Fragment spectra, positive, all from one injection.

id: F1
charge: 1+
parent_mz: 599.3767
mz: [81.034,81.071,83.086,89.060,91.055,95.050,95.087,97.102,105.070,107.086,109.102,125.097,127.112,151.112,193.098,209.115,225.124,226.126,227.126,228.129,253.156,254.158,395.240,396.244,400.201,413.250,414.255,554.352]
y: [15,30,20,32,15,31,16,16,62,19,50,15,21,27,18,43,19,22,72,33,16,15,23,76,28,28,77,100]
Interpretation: By mass alone: 151.112 C10H15O+, 127.112 C8H15O+, 109.102 C8H13+, 107.086 C8H11+, 105.070 C8H9+, 97.102 C7H13+, 95.050 C6H7O+, 91.055 C7H7+, 89.060 C4H9O2+, 83.086 C6H11+, 81.071 C6H9+, 81.034 C5H5O+. Formula: undetermined. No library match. Eluted at 747 s.

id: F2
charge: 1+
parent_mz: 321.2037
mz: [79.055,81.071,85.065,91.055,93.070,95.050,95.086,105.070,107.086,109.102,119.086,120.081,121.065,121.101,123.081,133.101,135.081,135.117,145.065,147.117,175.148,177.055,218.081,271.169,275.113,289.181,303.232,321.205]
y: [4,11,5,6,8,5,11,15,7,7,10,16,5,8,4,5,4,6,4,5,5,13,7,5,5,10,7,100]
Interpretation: By mass alone: 135.117 C10H15+, 123.081 C8H11O+, 121.101 C9H13+, 121.065 C8H9O+, 120.081 C8H10N+, 119.086 C9H11+, 109.102 C8H13+, 107.086 C8H11+, 105.070 C8H9+, 95.086 C7H11+, 95.050 C6H7O+, 93.070 C7H9+, 91.055 C7H7+, 85.065 C5H9O+, 81.071 C6H9+. Formula: undetermined. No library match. Eluted at 745 s.

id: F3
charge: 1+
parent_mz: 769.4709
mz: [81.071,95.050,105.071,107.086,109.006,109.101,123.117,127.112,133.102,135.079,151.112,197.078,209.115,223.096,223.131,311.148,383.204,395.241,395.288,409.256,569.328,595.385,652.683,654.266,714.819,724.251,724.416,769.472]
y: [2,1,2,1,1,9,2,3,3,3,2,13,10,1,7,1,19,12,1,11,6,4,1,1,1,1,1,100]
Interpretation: By mass alone: 151.112 C10H15O+, 133.102 C10H13+, 127.112 C8H15O+, 123.117 C9H15+, 109.101 C8H13+, 107.086 C8H11+, 105.071 C8H9+, 95.050 C6H7O+, 81.071 C6H9+. Formula: undetermined. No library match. Eluted at 748 s.

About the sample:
Study organism: Streptomyces
Mass spectrometer: Q Exactive
Sample: genotype: wild type; extract: methanol
Study: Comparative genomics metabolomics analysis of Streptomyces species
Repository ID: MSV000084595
